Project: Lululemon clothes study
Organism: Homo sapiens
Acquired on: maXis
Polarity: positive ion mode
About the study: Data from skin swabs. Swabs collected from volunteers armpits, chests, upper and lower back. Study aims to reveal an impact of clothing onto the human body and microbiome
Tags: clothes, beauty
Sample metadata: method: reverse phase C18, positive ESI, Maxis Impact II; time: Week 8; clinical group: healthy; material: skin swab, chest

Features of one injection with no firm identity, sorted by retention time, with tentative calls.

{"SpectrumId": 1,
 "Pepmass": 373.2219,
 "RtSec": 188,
 "ions": [[109.101,10,"C8H13+"],[119.084,9,"C9H11+"],[135.117,16,"C10H15+"],[142.084,5],[149.134,7,"C11H17+"],[153.091,4,"C9H13O2+"],[160.133,20],[175.147,9,"C13H19+ (C6H14O7 lost)"],[187.106,10],[193.157,36,"C13H21O+ (C6H12O6 lost)"],[194.160,7],[211.169,100,"C13H23O2+ (C6H10O5 lost)"],[212.172,20],[215.104,18]]}
Annotation: Tentatively CC1=C(CCC(C)OC2OC(CO)C(O)C(O)C2O)C(C)(C)CC(=O)C1 or a related isomer (C19H32O7, [M+H]+). Class: Fatty Acyls. (p = 0.52).
Ranked candidates for C19H32O7 [M+H]+: CC1=C(CCC(C)OC2OC(CO)C(O)C(O)C2O)C(C)(C)CC(=O)C1 0.52 | none of these 0.48

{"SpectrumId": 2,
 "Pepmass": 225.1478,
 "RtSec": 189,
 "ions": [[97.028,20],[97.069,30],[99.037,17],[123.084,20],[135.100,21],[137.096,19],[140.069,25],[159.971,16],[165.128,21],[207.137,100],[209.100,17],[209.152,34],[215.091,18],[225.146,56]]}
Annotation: Ion formula probably C13H21O3+.

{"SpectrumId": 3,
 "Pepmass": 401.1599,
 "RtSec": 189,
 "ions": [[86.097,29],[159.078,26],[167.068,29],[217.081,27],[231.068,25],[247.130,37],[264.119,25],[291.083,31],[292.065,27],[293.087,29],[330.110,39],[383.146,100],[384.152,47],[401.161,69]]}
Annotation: By mass alone: 86.097 C5H12N+.

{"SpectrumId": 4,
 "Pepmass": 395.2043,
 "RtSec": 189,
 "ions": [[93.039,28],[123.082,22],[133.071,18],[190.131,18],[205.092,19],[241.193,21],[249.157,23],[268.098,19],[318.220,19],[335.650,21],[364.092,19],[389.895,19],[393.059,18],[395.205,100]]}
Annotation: The ion is C19H32NaO7+. Another ion of the same compound would help confirm this.

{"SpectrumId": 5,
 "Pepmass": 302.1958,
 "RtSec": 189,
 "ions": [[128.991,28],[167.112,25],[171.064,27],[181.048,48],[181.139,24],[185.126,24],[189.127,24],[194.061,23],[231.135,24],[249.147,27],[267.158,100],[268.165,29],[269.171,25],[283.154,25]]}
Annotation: Ion formula probably C15H28NO5+.

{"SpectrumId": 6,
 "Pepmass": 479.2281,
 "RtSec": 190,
 "ions": [[107.049,100,"C7H7O+"],[133.066,31,"C9H9O+"],[151.075,28,"C9H11O2+"],[161.059,30,"C10H9O2+"],[187.111,54,"C13H15O+"],[189.090,32,"C12H13O2+"],[199.079,31,"C6H15O7+"],[281.154,69,"C19H21O2+ (C6H14O7 lost)"],[282.158,46],[298.118,29],[299.166,65,"C19H23O3+ (C6H12O6 lost)"],[317.173,26,"C19H25O4+ (C6H10O5 lost)"],[332.157,28],[339.152,35]]}
Annotation: Ion formula probably C25H35O9+. A better scan would help confirm this. (p = 0.74).
Ranked candidates for C25H34O9 [M+H]+: OCC1OC(OC(CCc2ccc(O)cc2)CC(O)CCc2ccc(O)cc2)C(O)C(O)C1O 0.23 | OCC1OC(OC(CCc2ccc(O)cc2)C(O)CCCc2ccc(O)cc2)C(O)C(O)C1O 0.03 | OCC1OC(OC(CCCCc2ccc(O)c(O)c2)CCc2ccc(O)cc2)C(O)C(O)C1O 0.03 | none of these 0.71

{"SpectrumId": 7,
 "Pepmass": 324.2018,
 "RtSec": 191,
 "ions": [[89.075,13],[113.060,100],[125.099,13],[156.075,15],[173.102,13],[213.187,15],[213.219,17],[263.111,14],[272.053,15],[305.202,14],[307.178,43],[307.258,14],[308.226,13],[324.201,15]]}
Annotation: Candidate ion formulas, none certain: C14H30NO7+ 0.46. Neutral losses: NH3 to 307.178.

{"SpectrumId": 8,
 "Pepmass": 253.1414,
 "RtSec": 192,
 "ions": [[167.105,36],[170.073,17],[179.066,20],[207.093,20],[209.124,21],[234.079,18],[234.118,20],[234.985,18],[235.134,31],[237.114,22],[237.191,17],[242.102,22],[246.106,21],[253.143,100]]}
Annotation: Ion formula probably C12H22NaO4+. A better scan would help confirm this. Some main peaks are unassigned, so the spectrum may be mixed.

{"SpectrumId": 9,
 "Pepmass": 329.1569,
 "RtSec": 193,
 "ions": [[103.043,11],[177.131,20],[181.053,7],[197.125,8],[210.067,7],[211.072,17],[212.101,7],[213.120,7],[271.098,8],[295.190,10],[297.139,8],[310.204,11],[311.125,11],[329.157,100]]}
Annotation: Ion formula probably C14H26NaO7+. This spectrum alone may not be enough to confirm it.

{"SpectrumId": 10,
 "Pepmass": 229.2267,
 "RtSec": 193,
 "ions": [[86.095,5,"C5H12N+ (piece *CCCN(C)C)"],[88.000,4],[95.082,6],[99.044,8],[100.049,4],[124.123,4],[149.059,5],[155.108,4],[167.107,6],[184.169,67,"C11H22NO+ (C2H7N lost)"],[185.174,15],[210.155,4],[211.133,9],[229.227,100,"C13H29N2O+ (precursor)"]]}
Annotation: Likely N-[3-(dimethylamino)propyl]octanamide, CCCCCCCC(=O)NCCCN(C)C (C13H28N2O, [M+H]+). Class: Fatty Acyls. A better scan would help confirm this. (p = 0.73).
Ranked candidates for C13H28N2O [M+H]+: N-[3-(dimethylamino)propyl]octanamide, CCCCCCCC(=O)NCCCN(C)C 0.73 | none of these 0.27

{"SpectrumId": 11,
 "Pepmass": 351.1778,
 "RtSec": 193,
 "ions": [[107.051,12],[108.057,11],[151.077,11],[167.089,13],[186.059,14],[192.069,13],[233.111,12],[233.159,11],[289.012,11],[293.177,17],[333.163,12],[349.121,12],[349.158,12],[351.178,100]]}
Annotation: Ion formula probably C17H28NaO6+. This spectrum alone may not be enough to confirm it.

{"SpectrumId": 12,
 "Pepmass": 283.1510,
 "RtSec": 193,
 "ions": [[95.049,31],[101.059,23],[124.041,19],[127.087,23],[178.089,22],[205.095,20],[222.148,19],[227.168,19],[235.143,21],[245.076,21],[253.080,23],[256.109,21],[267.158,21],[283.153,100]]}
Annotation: Ion formula probably C15H23O5+. A better scan would help confirm this. Some main peaks are unassigned, so the spectrum may be mixed.

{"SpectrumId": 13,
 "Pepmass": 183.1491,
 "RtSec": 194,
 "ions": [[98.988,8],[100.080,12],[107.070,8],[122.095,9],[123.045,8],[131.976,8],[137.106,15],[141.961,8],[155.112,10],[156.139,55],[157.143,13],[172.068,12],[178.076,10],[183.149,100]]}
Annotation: The ion is C10H19N2O+. A better scan would help confirm this.

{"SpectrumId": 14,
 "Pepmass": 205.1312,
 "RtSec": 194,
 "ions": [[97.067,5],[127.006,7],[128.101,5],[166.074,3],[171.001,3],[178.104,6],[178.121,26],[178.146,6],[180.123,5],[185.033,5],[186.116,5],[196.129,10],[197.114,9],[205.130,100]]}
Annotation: Ion formula probably C10H18N2NaO+. A better scan would help confirm this.

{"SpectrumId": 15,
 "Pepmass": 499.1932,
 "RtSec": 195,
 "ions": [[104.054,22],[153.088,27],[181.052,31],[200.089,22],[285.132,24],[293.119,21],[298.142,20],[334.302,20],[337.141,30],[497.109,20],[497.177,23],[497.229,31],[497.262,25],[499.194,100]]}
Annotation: The ion is C25H32NaO9+. Another ion of the same compound would help confirm this.

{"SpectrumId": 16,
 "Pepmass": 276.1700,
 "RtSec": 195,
 "ions": [[95.059,12,"C5H7N2+ (C10H15NO2 lost)"],[119.087,4,"C9H11+ (C6H11N3O2 lost)"],[133.103,4],[138.129,8,"C9H16N+ (C6H6N2O2 lost)"],[150.127,12,"C10H16N+ (C5H6N2O2 lost)"],[152.143,4,"C10H18N+ (C5H4N2O2 lost)"],[162.103,6,"C9H12N3+ (C6H10O2 lost)"],[188.147,6],[232.180,100,"C14H22N3+ (CO2 lost)"],[232.241,5],[233.181,9],[234.187,5],[257.075,4],[276.170,70,"C15H22N3O2+ (precursor)"]]}
Annotation: The ion is C15H22N3O2+. A better scan would help confirm this. (p = 0.93).
Ranked candidates for C15H21N3O2 [M+H]+: CCCCCc1cccn1C(Cc1cnc[nH]1)C(=O)O (in silico) 0.10 | none of these 0.90

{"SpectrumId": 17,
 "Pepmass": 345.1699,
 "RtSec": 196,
 "ions": [[133.064,27,"C9H9O+"],[137.060,100,"C8H9O2+"],[153.095,13],[163.075,52,"C10H11O2+ (C10H14O3 lost)"],[181.048,15,"C9H9O4+ (C11H16O lost)"],[221.127,13],[233.078,24,"C13H13O4+ (C7H12O lost)"],[249.089,20,"C17H13O2+ (C3H12O3 lost)"],[290.140,13],[293.081,13],[295.133,17,"C19H19O3+ (CH6O2 lost)"],[296.115,16],[329.200,13],[343.662,14]]}
Annotation: Likely formula C20H24O5 ([M+H]+, ion C20H25O5+). (p = 0.76)

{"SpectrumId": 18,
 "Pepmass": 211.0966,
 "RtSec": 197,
 "ions": [[105.034,34,"C7H5O+ benzoyl"],[106.036,3],[149.060,100,"C9H9O2+ (piece *CCOC(=O)c1ccccc1)"],[150.062,10],[211.096,4,"C11H15O4+ (precursor)"]]}
Annotation: Likely 2-(2-Hydroxyethoxy)ethyl benzoate, O=C(OCCOCCO)c1ccccc1 (C11H14O4, [M+H]+). Class: Benzene and substituted derivatives. (p = 0.76).
Ranked candidates for C11H14O4 [M+H]+: 2-(2-Hydroxyethoxy)ethyl benzoate, O=C(OCCOCCO)c1ccccc1 0.76 | none of these 0.24

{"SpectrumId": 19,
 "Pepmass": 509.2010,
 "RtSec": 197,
 "ions": [[126.054,4],[181.049,100,"C9H9O4+"],[181.182,5],[182.053,7],[199.059,17,"C9H11O5+"],[200.069,5],[234.081,6],[267.150,5],[297.166,5,"C23H21+"],[325.092,12,"C15H17O8+ (C10H16O3 lost)"],[343.101,22,"C15H19O9+ (C10H14O2 lost)"],[344.105,5],[347.138,6,"C15H23O9+ (C10H10O2 lost)"],[507.291,6]]}
Annotation: Ion formula probably C25H33O11+. (p = 0.55)

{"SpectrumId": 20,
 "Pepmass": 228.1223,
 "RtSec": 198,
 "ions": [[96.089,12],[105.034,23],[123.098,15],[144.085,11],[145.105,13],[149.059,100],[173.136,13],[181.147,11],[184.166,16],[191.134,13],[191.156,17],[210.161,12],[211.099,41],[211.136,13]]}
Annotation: Ion formula probably C11H18NO4+. Some main peaks are unassigned, so the spectrum may be mixed.

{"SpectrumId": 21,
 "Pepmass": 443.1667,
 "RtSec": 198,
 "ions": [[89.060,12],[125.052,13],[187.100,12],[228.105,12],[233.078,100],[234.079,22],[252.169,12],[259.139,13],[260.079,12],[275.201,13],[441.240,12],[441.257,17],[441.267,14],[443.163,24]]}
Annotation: Ion formula probably C22H28NaO8+. A better scan would help confirm this.

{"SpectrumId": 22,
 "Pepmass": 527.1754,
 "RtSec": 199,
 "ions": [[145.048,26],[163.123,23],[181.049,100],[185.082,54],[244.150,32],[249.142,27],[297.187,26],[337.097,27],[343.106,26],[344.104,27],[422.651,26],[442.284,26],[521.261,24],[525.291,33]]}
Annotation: Ion formula probably C24H31O13+. Some main peaks are unassigned, so the spectrum may be mixed.

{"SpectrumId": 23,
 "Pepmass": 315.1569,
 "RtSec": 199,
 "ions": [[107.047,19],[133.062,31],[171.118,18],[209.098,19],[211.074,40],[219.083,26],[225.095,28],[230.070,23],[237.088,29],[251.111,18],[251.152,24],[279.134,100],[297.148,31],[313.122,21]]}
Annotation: The ion is C19H23O4+. A better scan would help confirm this. Some main peaks are unassigned, so the spectrum may be mixed.

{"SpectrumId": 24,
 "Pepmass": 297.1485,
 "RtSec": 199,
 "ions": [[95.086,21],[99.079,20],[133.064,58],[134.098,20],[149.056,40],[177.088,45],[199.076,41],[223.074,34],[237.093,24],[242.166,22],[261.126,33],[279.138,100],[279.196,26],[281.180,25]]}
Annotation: Candidate ion formulas, none certain: C11H25N2O5S+ 0.17. Neutral losses: H2O to 279.138, 2 H2O to 261.126. By mass alone: 95.086 C7H11+.

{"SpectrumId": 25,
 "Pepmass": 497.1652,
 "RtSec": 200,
 "ions": [[95.090,11],[125.060,12,"C7H9O2+"],[151.040,100,"C8H7O3+"],[154.059,15],[169.049,30,"C8H9O4+"],[185.081,63,"C9H13O4+"],[186.083,12],[267.119,15,"C21H15+"],[275.087,15],[279.134,12],[289.141,14,"C17H21O4+"],[295.081,19,"C14H15O7+"],[313.092,24,"C14H17O8+ (C9H12O4 lost)"],[459.452,15]]}
Annotation: Ion formula probably C23H29O12+. (p = 0.81).
Ranked candidates for C23H28O12 [M+H]+: COc1cc(C(=O)OCC2OC(Oc3cc(OC)c(OC)c(OC)c3)C(O)C(O)C2O)ccc1O 0.13 | none of these 0.87

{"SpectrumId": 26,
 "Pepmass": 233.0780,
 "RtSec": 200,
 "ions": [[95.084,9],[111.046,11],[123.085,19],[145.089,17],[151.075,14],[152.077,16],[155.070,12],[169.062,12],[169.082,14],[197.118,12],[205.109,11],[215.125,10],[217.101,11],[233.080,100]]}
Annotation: Ion formula probably C11H14NaO4+.

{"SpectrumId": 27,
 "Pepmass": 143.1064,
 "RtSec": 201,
 "ions": [[83.050,12,"C5H7O+ (C3H8O lost)"],[83.086,26,"C6H11+ (C2H4O2 lost)"],[97.086,10],[97.101,49,"C7H13+ (CH2O2 lost)"],[98.100,15],[98.114,9],[101.093,11],[107.086,23,"C8H11+ (2 H2O lost)"],[107.107,13],[125.072,11],[125.096,100,"C8H13O+ (H2O lost)"],[126.100,8],[133.019,11],[143.107,58,"C8H15O2+ (precursor)"]]}
Annotation: Likely formula C8H14O2 ([M+H]+, ion C8H15O2+). A better scan would help confirm this. (p = 0.92).
Ranked candidates for C8H14O2 [M+H]+: gamma-Octanolactone, CCCCC1CCC(=O)O1 0.09 | 3,6-Octanedione, CCC(=O)CCC(=O)CC 0.04 | 6-methylheptane-2,5-dione, CC(=O)CCC(=O)C(C)C 0.03 | 3-methylheptane-2,6-dione, CC(=O)CCC(C)C(C)=O 0.03 | 2,5-Octanedione, CCCC(=O)CCC(C)=O 0.03 | none of these 0.78

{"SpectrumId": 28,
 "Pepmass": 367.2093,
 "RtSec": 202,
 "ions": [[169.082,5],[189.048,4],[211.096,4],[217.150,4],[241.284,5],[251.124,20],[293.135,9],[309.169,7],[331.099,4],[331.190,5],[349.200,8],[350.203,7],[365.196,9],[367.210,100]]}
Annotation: Neutral losses: H2O to 349.200, 2 H2O to 331.190.

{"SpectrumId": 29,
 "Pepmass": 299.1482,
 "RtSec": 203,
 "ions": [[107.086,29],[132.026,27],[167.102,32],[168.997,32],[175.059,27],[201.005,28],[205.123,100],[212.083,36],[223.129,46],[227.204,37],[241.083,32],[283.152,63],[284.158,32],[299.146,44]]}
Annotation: By mass alone: 107.086 C8H11+.
